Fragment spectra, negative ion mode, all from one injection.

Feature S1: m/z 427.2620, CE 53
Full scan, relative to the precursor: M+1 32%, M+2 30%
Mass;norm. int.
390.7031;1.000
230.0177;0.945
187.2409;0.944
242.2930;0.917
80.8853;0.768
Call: Tentative composition C24H40ClO4-. This ion alone may not settle the call. Much of the strong signal is not assigned to this ion. Retention 85 s.

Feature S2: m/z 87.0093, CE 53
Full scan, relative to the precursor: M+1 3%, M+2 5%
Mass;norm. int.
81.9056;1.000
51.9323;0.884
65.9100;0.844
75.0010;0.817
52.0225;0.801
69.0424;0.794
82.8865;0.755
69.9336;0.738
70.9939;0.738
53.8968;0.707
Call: Likely inorganic or metal-containing ion. Confidence 0.65. Retention 34 s.

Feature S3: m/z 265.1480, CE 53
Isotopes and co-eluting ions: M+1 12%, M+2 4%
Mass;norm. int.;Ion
96.9611;1.000;HO4S-
79.9577;0.226;
95.9532;0.065;
97.9603;0.057;
80.9572;0.014;
Call: [M-H]- of C12H26O4S; a weak lead is Dodecyl sulfate, CCCCCCCCCCCCOS(=O)(=O)O or something close to it. Likely class: Organic sulfuric acids and derivatives. Confidence 0.61. Retention 51 s.
Chance of each structure for C12H26O4S [M-H]-: Dodecyl sulfate, CCCCCCCCCCCCOS(=O)(=O)O: 61% | other: 39%

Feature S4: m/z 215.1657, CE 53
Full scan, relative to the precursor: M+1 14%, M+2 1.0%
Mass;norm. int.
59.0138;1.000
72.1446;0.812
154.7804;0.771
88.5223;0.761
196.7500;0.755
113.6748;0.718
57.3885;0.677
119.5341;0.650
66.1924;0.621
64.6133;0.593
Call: The ion is C12H23O3-. May be an in-source fragment. Much of the strong signal is not assigned to this ion. Retention 75 s.

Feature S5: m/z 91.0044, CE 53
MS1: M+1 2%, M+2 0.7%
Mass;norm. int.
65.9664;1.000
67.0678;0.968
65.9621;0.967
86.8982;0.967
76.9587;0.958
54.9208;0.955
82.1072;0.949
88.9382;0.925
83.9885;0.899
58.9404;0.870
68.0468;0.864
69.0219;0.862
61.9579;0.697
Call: Likely inorganic or metal-containing ion. Confidence 0.65. Retention 65 s.

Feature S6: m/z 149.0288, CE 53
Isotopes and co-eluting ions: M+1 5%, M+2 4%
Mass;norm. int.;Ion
149.0290;1.000;C5H9O3S- (precursor)
101.0255;0.239;C4H5O3- loss of CH4S
57.0344;0.074;C3H5O- loss of C2H4O2S
72.9931;0.069;C2HO3- loss of C3H8S
97.9116;0.030;
82.9785;0.029;
61.9242;0.027;
Call: Likely formula C5H10O3S ([M-H]-, ion C5H9O3S-). Confidence 0.84. Retention 86 s.
Chance of each structure for C5H10O3S [M-H]-: 2-hydroxy-4-(methylthio)butanoate, CSCCC(O)C(=O)O: 31% | 4-hydroxy-3-methylsulfanylbutanoic acid, CSC(CO)CC(=O)O: 5% | other: 64%

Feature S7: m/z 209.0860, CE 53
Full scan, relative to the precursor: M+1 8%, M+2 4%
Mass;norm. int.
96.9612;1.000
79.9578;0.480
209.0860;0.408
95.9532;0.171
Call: Likely inorganic or metal-containing ion. Confidence 0.80. Retention 55 s.

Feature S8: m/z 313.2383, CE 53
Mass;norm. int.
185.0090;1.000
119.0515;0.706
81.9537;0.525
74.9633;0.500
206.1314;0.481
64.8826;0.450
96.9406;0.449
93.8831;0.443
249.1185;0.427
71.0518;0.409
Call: Tentative composition C18H33O4-. Much of the strong signal is not assigned to this ion. The spectrum may be mixed. Retention 61 s.

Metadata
Source: Rattus norvegicus
Acquired on: Thermo Q Exactive Orbitrap
Preparation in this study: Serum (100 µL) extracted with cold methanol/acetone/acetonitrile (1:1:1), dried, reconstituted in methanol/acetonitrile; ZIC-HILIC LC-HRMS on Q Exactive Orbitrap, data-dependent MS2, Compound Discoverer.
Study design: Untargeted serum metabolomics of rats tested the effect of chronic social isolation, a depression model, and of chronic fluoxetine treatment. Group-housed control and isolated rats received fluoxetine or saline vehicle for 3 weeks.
Sample: health: control (group housed); treatment: vehicle (saline); time: 3 weeks treatment; material: serum
Title: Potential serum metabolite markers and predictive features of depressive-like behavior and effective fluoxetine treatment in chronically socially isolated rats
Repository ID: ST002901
